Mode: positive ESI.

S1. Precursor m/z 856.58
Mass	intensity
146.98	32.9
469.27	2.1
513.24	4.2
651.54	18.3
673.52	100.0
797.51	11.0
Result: A weak lead: PC 40:6, C48H84NO8P, [M+Na]+. RT = 1476 s

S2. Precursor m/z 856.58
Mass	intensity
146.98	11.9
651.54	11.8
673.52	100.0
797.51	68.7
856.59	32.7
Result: C48H84NNaO8P+; most likely C48H84NO8P as [M+Na]+. No structure assigned. Class: Glycerophospholipids. RT = 1477 s

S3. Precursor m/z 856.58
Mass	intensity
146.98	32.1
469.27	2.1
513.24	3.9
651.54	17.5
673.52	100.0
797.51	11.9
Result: A weak lead: PC 40:6, C48H84NO8P, [M+Na]+. RT = 1480 s

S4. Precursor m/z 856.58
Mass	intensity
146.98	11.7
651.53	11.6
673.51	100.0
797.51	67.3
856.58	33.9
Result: C48H84NNaO8P+; most likely C48H84NO8P as [M+Na]+. No structure assigned. Class: Glycerophospholipids. RT = 1480 s

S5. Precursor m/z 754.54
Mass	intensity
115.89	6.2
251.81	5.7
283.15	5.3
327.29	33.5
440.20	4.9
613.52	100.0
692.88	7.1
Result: Best ion formula, uncertain: C42H77NO8P+. RT = 1481 s

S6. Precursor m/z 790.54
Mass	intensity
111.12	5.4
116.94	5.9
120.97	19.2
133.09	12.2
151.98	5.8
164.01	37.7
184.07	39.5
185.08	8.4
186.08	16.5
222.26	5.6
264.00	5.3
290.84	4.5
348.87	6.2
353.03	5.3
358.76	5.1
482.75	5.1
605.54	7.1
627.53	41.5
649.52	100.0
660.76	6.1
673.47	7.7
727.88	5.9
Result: Best ion formula, uncertain: C43H78NNaO8P+. RT = 1481 s

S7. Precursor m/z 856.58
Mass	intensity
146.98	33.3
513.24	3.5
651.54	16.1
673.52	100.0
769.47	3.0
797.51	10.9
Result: A weak lead: PC 40:6, C48H84NO8P, [M+Na]+. RT = 1485 s

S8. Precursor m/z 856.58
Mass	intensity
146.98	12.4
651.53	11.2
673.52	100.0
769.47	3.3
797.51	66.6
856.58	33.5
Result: C48H84NNaO8P+; most likely C48H84NO8P as [M+Na]+. No structure assigned. Class: Glycerophospholipids. RT = 1485 s

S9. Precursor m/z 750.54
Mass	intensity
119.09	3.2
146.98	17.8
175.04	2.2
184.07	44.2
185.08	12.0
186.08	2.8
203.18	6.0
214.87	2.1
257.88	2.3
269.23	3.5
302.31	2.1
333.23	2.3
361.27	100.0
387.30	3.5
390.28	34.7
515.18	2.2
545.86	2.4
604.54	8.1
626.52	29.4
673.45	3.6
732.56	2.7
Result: C43H77NO7P+; most likely C43H76NO7P as [M+H]+. No structure assigned. Class: Glycerophospholipids. RT = 1488 s

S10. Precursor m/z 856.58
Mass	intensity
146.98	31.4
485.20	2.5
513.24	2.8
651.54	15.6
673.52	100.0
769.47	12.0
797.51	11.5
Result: A weak lead: PC 40:6, C48H84NO8P, [M+Na]+. RT = 1490 s

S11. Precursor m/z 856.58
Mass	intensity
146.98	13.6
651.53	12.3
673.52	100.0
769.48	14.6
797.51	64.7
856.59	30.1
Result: C48H84NNaO8P+; most likely C48H84NO8P as [M+Na]+. No structure assigned. Class: Glycerophospholipids. RT = 1490 s

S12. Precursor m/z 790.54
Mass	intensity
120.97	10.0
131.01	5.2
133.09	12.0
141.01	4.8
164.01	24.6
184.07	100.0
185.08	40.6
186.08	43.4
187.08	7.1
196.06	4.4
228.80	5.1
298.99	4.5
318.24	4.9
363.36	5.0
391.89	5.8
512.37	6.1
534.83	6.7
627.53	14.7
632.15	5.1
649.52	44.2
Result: Best ion formula, uncertain: C43H78NNaO8P+. Class: Glycerophospholipids. A better scan would help confirm this. RT = 1491 s

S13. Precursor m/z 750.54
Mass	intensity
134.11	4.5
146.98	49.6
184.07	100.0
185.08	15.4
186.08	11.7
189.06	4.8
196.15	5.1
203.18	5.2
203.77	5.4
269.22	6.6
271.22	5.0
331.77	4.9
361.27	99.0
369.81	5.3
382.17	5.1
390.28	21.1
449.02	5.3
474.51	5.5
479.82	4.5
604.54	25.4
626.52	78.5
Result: C43H77NO7P+; most likely C43H76NO7P as [M+H]+. No structure assigned. Class: Glycerophospholipids. A better scan would help confirm this. RT = 1493 s

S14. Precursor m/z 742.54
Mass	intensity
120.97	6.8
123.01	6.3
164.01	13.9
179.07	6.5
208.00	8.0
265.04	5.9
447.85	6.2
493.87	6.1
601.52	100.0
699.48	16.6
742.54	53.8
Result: C41H77NO8P+; most likely C41H76NO8P as [M+H]+. No structure assigned. RT = 1493 s

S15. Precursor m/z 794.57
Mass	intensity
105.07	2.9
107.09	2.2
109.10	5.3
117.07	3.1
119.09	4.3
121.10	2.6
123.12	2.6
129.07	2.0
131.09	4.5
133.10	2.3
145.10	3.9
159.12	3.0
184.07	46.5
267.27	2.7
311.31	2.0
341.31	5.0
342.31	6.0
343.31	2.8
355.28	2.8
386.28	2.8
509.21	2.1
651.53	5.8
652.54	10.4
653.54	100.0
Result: Ion formula C45H81NO8P+; adduct and structure open. Class: Glycerophospholipids. A better scan would help confirm this. RT = 1494 s

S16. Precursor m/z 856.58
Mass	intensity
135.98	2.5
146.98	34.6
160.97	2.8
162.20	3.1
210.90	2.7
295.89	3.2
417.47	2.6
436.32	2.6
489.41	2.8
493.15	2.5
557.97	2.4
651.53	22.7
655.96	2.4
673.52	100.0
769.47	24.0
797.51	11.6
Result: A weak lead: PC 40:6, C48H84NO8P, [M+Na]+. RT = 1495 s

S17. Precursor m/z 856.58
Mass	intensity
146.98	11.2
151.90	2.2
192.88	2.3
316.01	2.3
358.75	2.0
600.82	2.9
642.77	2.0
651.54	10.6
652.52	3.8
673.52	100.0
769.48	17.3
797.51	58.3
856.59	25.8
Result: C48H84NNaO8P+; most likely C48H84NO8P as [M+Na]+. No structure assigned. Class: Glycerophospholipids. RT = 1495 s

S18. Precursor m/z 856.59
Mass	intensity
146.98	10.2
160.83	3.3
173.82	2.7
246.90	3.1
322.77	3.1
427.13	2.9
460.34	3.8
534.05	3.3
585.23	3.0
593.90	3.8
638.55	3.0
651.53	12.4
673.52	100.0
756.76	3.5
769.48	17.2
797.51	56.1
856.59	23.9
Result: Likely the lipid PC 40:6 (C48H84NO8P, [M+Na]+). A better scan would help confirm this. RT = 1499 s

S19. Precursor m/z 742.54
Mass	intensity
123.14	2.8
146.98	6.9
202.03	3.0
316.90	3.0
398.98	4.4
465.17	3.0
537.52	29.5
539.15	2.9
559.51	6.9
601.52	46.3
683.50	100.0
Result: Best ion formula, uncertain: C41H77NO8P+. RT = 1502 s

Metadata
Organism or sample type: Mus musculus
Acquired on: LTQ Orbitrap Velos
Method: positive mode HCD, inclusion list long gradient
Material: liver
Data set: MetaboLights MTBLS462 - GNPS Lipid Data Analyzer: Novel lipid species and identification of regio-isomeric lipid species (HCD characterization and regioisomer detection)
Keywords: GNPS Metabolomics MetaboLights
